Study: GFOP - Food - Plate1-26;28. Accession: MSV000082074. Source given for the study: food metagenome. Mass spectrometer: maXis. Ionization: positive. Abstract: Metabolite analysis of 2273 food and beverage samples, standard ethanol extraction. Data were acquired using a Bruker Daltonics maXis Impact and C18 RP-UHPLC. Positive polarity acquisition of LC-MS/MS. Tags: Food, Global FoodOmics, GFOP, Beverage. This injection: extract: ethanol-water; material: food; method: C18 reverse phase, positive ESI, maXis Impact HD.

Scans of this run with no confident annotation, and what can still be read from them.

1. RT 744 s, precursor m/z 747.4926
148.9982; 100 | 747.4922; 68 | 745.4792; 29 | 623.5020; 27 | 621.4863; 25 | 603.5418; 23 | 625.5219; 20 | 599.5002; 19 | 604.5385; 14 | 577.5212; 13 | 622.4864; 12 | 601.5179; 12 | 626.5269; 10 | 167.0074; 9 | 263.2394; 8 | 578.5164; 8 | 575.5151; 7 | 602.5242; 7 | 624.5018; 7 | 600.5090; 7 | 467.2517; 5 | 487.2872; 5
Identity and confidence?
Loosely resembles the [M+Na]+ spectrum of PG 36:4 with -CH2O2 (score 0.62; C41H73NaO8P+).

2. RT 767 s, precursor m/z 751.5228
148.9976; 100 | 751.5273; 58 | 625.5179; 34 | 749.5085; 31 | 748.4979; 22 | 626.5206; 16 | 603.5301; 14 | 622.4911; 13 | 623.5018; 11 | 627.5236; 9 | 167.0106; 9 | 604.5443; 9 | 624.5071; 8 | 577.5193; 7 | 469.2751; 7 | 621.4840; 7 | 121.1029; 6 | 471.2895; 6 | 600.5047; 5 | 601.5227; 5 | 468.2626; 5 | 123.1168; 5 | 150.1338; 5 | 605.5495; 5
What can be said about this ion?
Ion C41H77NaO8P+, likely [M+Na]+ of C41H77O8P; structure open. Likely class: Glycerophospholipids.
Ranked candidates for C41H77O8P [M+Na]+: CCCCCCCCC=CCCCCCCCC(=O)OCC(COP(=O)(O)OCC)OC(=O)CCCCCCCC=CCCCCCCCC: 30% | CCCCCCCCC=CCCCCCCCC(=O)OCC(COP(=O)(OC)OC)OC(=O)CCCCCCCC=CCCCCCCCC: 7% | other: 63%
Peak formulas, by exact mass: m/z 751.5273 C41H77NaO8P+ precursor | m/z 605.5495 C37H74NaO4+ | m/z 577.5193 C35H70NaO4+ | m/z 469.2751 C25H42O6P+ | m/z 148.9976 C2H7NaO4P+ | m/z 123.1168 C9H15+

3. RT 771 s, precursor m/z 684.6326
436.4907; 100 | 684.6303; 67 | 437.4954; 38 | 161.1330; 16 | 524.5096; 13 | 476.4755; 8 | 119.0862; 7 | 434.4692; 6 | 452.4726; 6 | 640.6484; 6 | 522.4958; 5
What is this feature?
Tentatively the lipid Cer 42:1;O4 (C42H83NO5, [M+H]+). What was isolated is the M+2 isotope of that ion.

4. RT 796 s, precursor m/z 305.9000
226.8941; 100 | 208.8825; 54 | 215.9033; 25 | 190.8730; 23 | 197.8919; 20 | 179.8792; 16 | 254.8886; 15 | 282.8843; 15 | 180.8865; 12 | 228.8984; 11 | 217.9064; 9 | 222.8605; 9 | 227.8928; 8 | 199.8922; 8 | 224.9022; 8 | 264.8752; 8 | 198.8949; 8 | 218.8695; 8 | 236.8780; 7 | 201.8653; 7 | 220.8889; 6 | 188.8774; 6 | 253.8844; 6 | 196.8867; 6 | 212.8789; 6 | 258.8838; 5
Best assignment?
Reads as inorganic or metal-containing ion.
